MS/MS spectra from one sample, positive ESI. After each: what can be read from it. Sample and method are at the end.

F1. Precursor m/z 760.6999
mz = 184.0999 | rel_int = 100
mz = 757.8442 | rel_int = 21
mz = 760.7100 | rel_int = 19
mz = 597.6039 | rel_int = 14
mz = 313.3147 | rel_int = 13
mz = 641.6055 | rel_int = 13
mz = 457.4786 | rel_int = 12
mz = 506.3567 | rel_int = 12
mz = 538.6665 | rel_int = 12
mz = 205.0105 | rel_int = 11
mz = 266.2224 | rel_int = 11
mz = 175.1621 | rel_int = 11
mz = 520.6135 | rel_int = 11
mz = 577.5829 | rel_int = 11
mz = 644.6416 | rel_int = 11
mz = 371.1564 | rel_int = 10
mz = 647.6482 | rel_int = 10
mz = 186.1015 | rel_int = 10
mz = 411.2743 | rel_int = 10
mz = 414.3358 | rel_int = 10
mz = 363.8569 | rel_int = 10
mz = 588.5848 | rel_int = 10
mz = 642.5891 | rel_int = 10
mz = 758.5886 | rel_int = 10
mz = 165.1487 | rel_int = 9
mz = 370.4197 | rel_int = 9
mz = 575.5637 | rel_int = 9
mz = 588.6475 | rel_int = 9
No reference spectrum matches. No confident formula. RT 11.6 min.

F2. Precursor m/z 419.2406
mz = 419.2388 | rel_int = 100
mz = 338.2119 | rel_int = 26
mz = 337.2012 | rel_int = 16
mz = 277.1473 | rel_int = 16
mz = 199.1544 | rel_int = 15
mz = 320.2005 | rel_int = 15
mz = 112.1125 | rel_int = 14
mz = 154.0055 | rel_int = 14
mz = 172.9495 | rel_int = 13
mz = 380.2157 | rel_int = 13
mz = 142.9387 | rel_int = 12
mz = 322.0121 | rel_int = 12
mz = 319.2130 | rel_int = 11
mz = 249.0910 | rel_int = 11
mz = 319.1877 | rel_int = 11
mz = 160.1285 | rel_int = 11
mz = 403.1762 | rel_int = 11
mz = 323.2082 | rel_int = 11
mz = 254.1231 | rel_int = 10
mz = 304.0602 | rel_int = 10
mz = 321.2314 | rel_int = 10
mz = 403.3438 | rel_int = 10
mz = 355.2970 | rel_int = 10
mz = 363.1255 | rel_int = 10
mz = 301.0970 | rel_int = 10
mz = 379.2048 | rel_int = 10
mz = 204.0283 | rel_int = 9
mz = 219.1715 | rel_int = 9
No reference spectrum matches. No confident formula. Fragments with one fitting formula: 112.1125 C7H14N+. RT 5.4 min.

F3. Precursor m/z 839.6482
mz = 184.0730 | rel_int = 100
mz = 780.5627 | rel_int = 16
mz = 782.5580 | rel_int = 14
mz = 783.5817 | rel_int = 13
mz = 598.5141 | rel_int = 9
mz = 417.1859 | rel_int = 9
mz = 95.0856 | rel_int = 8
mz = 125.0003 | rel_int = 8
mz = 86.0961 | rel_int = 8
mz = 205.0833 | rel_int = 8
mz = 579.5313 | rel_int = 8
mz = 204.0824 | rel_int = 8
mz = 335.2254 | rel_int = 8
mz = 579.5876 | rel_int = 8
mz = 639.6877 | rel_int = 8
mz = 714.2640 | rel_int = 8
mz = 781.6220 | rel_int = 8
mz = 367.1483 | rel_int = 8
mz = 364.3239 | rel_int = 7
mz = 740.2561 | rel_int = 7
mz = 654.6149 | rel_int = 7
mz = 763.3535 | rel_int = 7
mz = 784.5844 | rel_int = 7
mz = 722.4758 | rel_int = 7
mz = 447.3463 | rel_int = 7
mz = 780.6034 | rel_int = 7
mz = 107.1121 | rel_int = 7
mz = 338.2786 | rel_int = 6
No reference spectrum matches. No confident formula. Losses from the precursor: C4H8 to 783.5817. Fragments with one fitting formula: 95.0856 C7H11+, 86.0961 C5H12N+. RT 8.5 min.

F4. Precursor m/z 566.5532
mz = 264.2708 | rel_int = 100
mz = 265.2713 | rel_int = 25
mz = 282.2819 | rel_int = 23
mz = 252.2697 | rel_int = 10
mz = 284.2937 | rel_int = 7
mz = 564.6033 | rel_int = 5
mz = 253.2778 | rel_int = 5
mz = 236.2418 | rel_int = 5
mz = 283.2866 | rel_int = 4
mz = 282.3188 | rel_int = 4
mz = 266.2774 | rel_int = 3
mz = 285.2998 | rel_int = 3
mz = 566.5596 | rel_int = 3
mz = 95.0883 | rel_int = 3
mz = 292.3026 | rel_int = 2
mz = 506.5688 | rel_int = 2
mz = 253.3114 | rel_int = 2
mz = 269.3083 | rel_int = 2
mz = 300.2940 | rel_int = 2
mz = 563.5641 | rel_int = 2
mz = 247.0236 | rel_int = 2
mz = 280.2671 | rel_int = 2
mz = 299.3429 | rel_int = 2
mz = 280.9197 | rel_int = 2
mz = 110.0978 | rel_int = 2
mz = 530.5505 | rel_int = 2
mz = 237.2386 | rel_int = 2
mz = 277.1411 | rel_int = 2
The ion is C36H72NO3+. This scan alone may not settle the call. RT 12.2 min.

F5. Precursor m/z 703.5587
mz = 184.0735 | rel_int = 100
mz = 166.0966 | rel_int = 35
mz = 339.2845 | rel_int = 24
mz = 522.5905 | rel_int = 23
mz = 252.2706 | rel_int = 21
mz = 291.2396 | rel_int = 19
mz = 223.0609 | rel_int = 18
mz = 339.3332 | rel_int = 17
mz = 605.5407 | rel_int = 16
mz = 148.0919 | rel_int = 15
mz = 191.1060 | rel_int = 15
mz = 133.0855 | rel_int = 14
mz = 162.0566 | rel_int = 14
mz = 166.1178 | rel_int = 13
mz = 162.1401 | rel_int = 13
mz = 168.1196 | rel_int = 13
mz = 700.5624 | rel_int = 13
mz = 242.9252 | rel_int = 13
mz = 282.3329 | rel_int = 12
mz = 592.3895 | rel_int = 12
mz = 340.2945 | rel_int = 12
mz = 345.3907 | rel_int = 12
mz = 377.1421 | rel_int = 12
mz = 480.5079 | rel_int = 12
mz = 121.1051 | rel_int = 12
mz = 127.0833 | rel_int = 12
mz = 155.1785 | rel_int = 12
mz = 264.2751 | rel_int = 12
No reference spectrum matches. No confident formula. Fragments with one fitting formula: 166.0966 C8H12N3O+, 155.1785 C11H23+. RT 10.1 min.

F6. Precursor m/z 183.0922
mz = 115.0543 | rel_int = 100 | id = C9H7+ (C3H4N2 lost)
mz = 183.0908 | rel_int = 84 | id = precursor
mz = 168.0705 | rel_int = 30
mz = 116.0562 | rel_int = 16
mz = 142.0659 | rel_int = 15 | id = C10H8N+ (C2H3N lost)
mz = 115.0775 | rel_int = 15
mz = 141.0533 | rel_int = 15
mz = 140.1717 | rel_int = 13
mz = 129.0698 | rel_int = 12 | id = C10H9+ (C2H2N2 lost)
mz = 156.0810 | rel_int = 11 | id = C11H10N+ (HCN lost)
mz = 137.9753 | rel_int = 11
mz = 140.0513 | rel_int = 11
mz = 154.0652 | rel_int = 10 | id = C11H8N+ (CH3N lost)
mz = 112.9582 | rel_int = 9
mz = 114.9549 | rel_int = 9
mz = 110.9392 | rel_int = 9
mz = 123.0064 | rel_int = 9
mz = 132.0879 | rel_int = 8
mz = 132.9872 | rel_int = 8
mz = 167.0511 | rel_int = 8
mz = 128.0617 | rel_int = 8
mz = 167.0717 | rel_int = 7
mz = 118.0529 | rel_int = 7
mz = 169.0817 | rel_int = 7
mz = 155.0533 | rel_int = 5
[M+H]+ of C12H10N2; a weak lead is Harman, Cc1nccc2c1[nH]c1ccccc12 or something close to it. RT 3.2 min.
Possible structures for C12H10N2 [M+H]+ (probability): Harman, Cc1nccc2c1[nH]c1ccccc12 0.44 | Marinoquinoline A, Cc1nc2ccccc2c2cc[nH]c12 0.05 | Cc1[nH]ccc2c3ccccc3nc1-2 (in silico) 0.04 | something else 0.47

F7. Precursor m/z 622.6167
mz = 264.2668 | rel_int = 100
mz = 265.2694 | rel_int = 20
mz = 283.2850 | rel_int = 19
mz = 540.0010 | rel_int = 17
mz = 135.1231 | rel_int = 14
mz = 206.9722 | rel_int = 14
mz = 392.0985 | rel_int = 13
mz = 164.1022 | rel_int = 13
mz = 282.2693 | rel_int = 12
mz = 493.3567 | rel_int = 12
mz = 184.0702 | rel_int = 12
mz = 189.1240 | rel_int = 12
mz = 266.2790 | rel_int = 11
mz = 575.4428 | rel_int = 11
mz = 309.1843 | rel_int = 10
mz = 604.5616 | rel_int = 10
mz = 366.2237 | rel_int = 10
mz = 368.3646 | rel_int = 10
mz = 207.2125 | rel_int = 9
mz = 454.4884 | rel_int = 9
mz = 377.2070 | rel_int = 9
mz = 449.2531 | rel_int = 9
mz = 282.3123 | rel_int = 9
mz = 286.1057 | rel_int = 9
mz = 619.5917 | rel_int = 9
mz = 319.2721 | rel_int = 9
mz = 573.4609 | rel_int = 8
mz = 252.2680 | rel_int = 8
The ion is C40H80NO3+. This scan alone may not settle the call. RT 9.3 min.

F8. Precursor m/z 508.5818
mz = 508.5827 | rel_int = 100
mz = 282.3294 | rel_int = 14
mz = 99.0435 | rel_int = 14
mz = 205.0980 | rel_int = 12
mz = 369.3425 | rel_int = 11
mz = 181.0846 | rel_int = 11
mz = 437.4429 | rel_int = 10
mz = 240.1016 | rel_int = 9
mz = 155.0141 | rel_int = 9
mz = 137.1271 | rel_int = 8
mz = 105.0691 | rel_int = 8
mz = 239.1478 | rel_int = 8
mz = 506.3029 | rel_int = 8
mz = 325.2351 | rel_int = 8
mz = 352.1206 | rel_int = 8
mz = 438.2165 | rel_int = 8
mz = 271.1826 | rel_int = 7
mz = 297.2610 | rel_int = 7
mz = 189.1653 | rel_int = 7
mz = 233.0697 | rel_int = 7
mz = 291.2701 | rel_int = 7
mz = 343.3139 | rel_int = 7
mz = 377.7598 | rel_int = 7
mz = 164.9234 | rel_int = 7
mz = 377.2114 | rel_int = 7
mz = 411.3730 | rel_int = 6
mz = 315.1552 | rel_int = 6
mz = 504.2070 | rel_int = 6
Ion formula probably C35H74N+. RT 8.5 min.

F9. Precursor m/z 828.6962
mz = 630.6152 | rel_int = 100 | id = C42H80NO2+
mz = 264.2666 | rel_int = 90 | id = C18H34N+
mz = 648.6337 | rel_int = 87
mz = 631.6265 | rel_int = 69
mz = 265.2664 | rel_int = 52
mz = 649.6281 | rel_int = 33 | id = C46H81O+
mz = 810.6863 | rel_int = 33
mz = 166.0949 | rel_int = 30
mz = 384.3854 | rel_int = 29 | id = C24H50NO2+
mz = 282.2798 | rel_int = 27 | id = C18H36NO+
mz = 321.2448 | rel_int = 27 | id = C23H31N+•
mz = 811.6913 | rel_int = 26
mz = 619.6166 | rel_int = 25 | id = C45H79+
mz = 647.5972 | rel_int = 23 | id = C42H79O4+
mz = 632.6224 | rel_int = 22
mz = 826.7505 | rel_int = 22
mz = 531.5346 | rel_int = 21
mz = 184.0735 | rel_int = 20 | id = C9H12O4+•
mz = 185.0774 | rel_int = 20
mz = 252.2610 | rel_int = 20
mz = 320.2661 | rel_int = 20
mz = 511.5766 | rel_int = 20
mz = 762.4996 | rel_int = 19
mz = 187.0935 | rel_int = 19
mz = 206.8950 | rel_int = 19
mz = 319.2215 | rel_int = 18
mz = 319.2690 | rel_int = 18
mz = 119.0598 | rel_int = 18
Likely the lipid HexCer 42:1;O3 (C48H93NO9, [M+H]+). RT 12.8 min.

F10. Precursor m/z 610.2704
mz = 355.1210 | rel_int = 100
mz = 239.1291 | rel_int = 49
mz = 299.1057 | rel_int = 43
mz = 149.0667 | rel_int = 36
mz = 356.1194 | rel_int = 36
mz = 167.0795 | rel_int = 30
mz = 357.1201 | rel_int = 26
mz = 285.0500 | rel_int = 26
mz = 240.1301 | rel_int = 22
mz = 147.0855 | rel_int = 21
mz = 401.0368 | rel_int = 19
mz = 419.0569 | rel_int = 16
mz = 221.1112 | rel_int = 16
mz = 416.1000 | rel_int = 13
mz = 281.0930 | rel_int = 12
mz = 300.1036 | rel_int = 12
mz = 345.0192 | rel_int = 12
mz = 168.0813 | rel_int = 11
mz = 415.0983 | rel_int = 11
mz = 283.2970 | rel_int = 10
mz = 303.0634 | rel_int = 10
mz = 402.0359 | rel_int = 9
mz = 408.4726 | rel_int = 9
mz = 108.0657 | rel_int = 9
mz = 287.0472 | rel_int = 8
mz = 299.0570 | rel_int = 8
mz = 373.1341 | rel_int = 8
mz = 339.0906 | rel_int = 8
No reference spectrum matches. Formula candidates: C34H39F3N3O2S+ (91% of fragment height). Fragments with one fitting formula: 108.0657 C3H10NO3+. RT 10.9 min.

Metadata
Source given for the study: Pseudomonas aeruginosa group
MS platform: maXis
This injection: health: cystic fibrosis; material: sputum culture in artificial CF medium; setting: pH 6.5
Study: WinCF pH Experiments
